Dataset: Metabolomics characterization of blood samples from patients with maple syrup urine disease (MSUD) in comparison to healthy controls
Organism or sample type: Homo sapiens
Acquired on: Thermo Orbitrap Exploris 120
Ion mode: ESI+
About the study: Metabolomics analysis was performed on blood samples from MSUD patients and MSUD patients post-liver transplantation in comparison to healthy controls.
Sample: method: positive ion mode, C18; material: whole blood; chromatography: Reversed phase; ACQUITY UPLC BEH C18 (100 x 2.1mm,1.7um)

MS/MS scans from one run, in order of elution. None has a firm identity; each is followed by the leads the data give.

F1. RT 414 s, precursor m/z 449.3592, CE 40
**tall, over 30%** 449.359 [precursor]
**short, up to 10%** 50.037, 337.234 [C18H34NaO4+]
C26H50NaO4+; most likely C26H50O4 as [M+Na]+. No structure assigned. Class: Fatty Acyls.
Ranked candidates for C26H50O4 [M+Na]+: bis (2ethylhexyl) sebacate, CCCCC(CC)COC(=O)CCCCCCCCC(=O)OCC(CC)CCCC, p=0.16; Dioctyl sebacate, CCCCCCCCOC(=O)CCCCCCCCC(=O)OCCCCCCCC, p=0.12; bis(6-methylheptyl) decanedioate, CC(C)CCCCCOC(=O)CCCCCCCCC(=O)OCCCCCC(C)C, p=0.07; something else, p=0.65

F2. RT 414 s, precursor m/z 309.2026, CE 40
**tall, over 30%** 69.070 [C5H9+], 177.088 [C9H14NaO2+], 179.104 [C9H16NaO2+], 193.119 [C10H18NaO2+], 309.203 [precursor]
**medium, 10 to 30%** 55.055 [C4H7+], 57.070 [C4H9+], 71.086 [C5H11+], 83.086 [C6H11+], 95.086 [C7H11+], 96.056, 97.101 [C7H13+], 275.272, 293.283
Ion formula probably C16H30NaO4+. The call may need more than this one scan.

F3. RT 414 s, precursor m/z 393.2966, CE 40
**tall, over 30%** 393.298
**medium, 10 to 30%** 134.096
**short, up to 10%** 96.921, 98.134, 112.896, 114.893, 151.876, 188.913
Composition C22H42NaO4+; not identified further. A better scan would help confirm this.

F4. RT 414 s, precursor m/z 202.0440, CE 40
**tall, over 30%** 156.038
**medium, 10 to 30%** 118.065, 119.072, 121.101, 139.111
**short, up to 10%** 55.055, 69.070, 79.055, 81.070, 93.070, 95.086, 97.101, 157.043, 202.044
Composition C9H11ClNO2+; not identified further. The selected precursor is its M+2 isotope peak.

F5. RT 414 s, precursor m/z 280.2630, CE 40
**tall, over 30%** 55.055 [C4H7+], 67.055 [C5H7+], 69.070 [C5H9+], 81.070 [C6H9+], 95.086 [C7H11+], 245.226 [C18H29+ loss of H2O + NH3], 263.236 [C18H31O+ loss of NH3], 280.263 [precursor]
**medium, 10 to 30%** 57.070 [C4H9+], 83.086 [C6H11+], 93.070 [C7H9+], 97.101 [C7H13+], 109.101 [C8H13+], 123.117 [C9H15+]
A weak lead: FA 18:2 amide, C18H33NO, [M+H]+.

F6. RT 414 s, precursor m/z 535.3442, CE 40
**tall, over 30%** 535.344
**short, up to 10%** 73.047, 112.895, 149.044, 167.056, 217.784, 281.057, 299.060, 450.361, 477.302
Reads as siloxane background ion.

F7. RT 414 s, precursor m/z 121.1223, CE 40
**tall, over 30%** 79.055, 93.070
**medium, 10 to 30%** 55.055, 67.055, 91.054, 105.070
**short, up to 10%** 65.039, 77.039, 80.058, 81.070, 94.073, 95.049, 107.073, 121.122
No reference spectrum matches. Formula: undetermined.

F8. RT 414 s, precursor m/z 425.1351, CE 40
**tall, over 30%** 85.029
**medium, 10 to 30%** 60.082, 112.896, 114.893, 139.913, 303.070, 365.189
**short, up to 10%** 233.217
Ion formula probably C22H26KO6+. This ion alone may not settle the call.

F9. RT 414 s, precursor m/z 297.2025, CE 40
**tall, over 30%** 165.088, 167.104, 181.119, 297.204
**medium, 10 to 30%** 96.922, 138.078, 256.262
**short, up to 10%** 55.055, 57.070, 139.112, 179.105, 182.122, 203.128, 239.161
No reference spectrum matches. Formula candidates: C13H25N6O2+ (score 0.32, explains 68%). By mass alone: 138.078 C5H8N5+.

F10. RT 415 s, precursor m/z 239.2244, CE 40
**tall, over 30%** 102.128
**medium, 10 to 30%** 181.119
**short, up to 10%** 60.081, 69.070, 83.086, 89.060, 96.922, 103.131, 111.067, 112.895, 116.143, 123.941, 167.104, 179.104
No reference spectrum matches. Formula: undetermined. By mass alone: 116.143 C7H18N+, 102.128 C6H16N+, 60.081 C3H10N+.

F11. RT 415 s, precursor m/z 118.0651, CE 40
**tall, over 30%** 91.055 [C7H7+ loss of HCN], 95.049, 118.065 [precursor]
**medium, 10 to 30%** 53.039 [C4H5+ loss of C4H3N], 77.039 [C6H5+ loss of C2H3N]
**short, up to 10%** 51.023 [C4H3+ loss of C4H5N], 58.066, 72.081, 78.042, 86.096, 96.053, 103.055, 104.062, 105.045
Ion formula probably C8H8N+. May be an in-source fragment.

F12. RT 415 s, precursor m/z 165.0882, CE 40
**tall, over 30%** 165.088 [precursor]
**medium, 10 to 30%** 68.025, 69.045 [C3H5N2+ loss of C3H4N4], 98.072 [C4H8N3+ loss of C2HN3], 120.081
**short, up to 10%** 57.045 [C2H5N2+], 80.948, 81.070, 82.040 [C3H4N3+ loss of C3H5N3], 94.040 [C4H4N3+ loss of C2H5N3], 111.067 [C4H7N4+ loss of C2H2N2], 123.066 [C5H7N4+ loss of CH2N2], 136.062 [C5H6N5+ loss of CH3N], 138.077 [C5H8N5+ loss of HCN]
Ion formula probably C6H9N6+. The call may need more than this one scan.

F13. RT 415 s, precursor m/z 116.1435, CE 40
**tall, over 30%** 74.097 [C4H12N+ loss of C3H6], 116.143 [precursor]
**short, up to 10%** 70.065, 72.081, 75.100
C7H18N+; most likely C7H17N as [M+H]+. No structure assigned.
Ranked candidates for C7H17N [M+H]+: Butylisopropylamine, CCCCNC(C)C, p=0.17; methanidyl(dipropyl)azanium, [CH2-][NH+](CCC)CCC, p=0.03; something else, p=0.80

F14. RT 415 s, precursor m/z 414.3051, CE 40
**tall, over 30%** 59.050 [C3H7O+], 89.060 [C4H9O2+], 119.085 [C9H11+], 147.101 [C7H15O3+]
**medium, 10 to 30%** 205.143 [C10H21O4+], 397.278
**short, up to 10%** 87.044 [C4H7O2+], 91.054 [C7H7+], 103.075, 148.105, 165.088, 263.184, 297.203, 398.282
C19H44NO8+; most likely C19H40O8 as [M+NH4]+. No structure assigned.

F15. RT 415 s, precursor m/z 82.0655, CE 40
**tall, over 30%** 55.055 [C4H7+ loss of HCN]
**short, up to 10%** 53.003, 53.039, 54.043, 80.058
Ion formula probably C5H8N+.

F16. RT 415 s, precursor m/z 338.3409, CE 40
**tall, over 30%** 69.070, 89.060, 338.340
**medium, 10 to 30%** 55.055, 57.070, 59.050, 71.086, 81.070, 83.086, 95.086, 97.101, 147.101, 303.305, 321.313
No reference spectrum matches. Formula: undetermined. Mass differences fit H2O + NH3 to 303.305. By mass alone: 97.101 C7H13+, 95.086 C7H11+, 89.060 C4H9O2+, 83.086 C6H11+, 81.070 C6H9+, 71.086 C5H11+, 69.070 C5H9+, 59.050 C3H7O+, 57.070 C4H9+, 55.055 C4H7+.

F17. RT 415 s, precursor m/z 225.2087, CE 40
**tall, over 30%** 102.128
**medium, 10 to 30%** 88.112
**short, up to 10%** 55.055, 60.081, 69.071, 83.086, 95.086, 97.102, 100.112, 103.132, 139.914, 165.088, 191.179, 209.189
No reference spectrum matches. Formula: undetermined. By mass alone: 102.128 C6H16N+, 88.112 C5H14N+, 60.081 C3H10N+.

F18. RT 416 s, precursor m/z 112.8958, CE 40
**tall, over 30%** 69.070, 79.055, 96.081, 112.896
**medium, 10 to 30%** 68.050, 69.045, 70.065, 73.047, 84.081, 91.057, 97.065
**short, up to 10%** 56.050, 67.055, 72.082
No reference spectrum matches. Formula: undetermined.

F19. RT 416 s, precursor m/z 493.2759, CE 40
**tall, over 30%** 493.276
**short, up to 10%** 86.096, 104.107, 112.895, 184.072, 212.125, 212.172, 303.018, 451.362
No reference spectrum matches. Formula: undetermined. By mass alone: 104.107 C5H14NO+, 86.096 C5H12N+.

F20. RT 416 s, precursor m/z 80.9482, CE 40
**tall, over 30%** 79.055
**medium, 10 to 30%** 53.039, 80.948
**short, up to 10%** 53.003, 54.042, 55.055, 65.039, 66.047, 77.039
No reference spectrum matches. Formula: undetermined. The spectrum may be mixed.

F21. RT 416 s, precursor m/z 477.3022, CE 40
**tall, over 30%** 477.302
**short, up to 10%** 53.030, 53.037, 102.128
Composition C22H46NaO9+; not identified further. This ion alone may not settle the call.

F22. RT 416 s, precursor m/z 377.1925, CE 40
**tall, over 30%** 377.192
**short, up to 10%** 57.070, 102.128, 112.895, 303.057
Composition C16H34KO7+; not identified further. This ion alone may not settle the call.

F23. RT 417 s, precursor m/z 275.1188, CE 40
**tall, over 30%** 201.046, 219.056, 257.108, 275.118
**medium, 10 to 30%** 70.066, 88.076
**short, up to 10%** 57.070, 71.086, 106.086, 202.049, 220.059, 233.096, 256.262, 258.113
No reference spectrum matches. Formula candidates: C15H16FN2O2+ (score 0.08, explains 70%). Mass differences fit H2O to 257.108, C4H8 to 219.056. By mass alone: 106.086 C4H12NO2+, 88.076 C4H10NO+, 71.086 C5H11+, 70.066 C4H8N+, 57.070 C4H9+.

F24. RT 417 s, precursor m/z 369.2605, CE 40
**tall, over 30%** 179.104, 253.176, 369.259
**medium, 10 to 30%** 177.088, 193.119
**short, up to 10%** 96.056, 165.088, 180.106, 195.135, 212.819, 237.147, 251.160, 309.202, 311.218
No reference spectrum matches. Formula candidates: C17H33N6O3+ (score 0.09, explains 67%). By mass alone: 96.056 C4H6N3+.

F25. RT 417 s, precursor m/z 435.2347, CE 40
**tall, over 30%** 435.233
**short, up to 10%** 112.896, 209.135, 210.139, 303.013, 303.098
Composition C19H40KO8+; not identified further. This ion alone may not settle the call.

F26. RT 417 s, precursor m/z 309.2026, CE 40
**tall, over 30%** 177.088 [C9H14NaO2+], 179.104 [C9H16NaO2+], 193.119 [C10H18NaO2+], 309.203 [precursor]
**medium, 10 to 30%** 55.055 [C4H7+], 57.070 [C4H9+], 69.070 [C5H9+], 83.086 [C6H11+], 96.056, 97.101 [C7H13+], 275.271, 293.282
**short, up to 10%** 81.070 [C6H9+], 95.086 [C7H11+]
Ion formula probably C16H30NaO4+. The call may need more than this one scan.

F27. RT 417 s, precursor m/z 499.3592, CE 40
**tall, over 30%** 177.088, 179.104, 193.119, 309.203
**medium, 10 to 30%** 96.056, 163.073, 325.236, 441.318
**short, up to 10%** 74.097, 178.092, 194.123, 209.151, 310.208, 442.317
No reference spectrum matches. Formula: undetermined.

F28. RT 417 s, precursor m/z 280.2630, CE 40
**tall, over 30%** 55.055 [C4H7+], 67.055 [C5H7+], 69.070 [C5H9+], 81.070 [C6H9+], 83.086 [C6H11+], 95.086 [C7H11+], 245.226 [C18H29+ loss of H2O + NH3], 263.236 [C18H31O+ loss of NH3], 280.263 [precursor]
**medium, 10 to 30%** 57.070 [C4H9+], 97.101 [C7H13+], 109.101 [C8H13+], 121.101 [C9H13+], 123.117 [C9H15+]
A weak lead: FA 18:2 amide, C18H33NO, [M+H]+.

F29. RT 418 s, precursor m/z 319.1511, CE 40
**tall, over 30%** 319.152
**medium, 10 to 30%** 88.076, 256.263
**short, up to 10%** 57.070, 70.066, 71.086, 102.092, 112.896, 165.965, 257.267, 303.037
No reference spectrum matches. Formula: undetermined. By mass alone: 102.092 C5H12NO+, 88.076 C4H10NO+, 57.070 C4H9+.
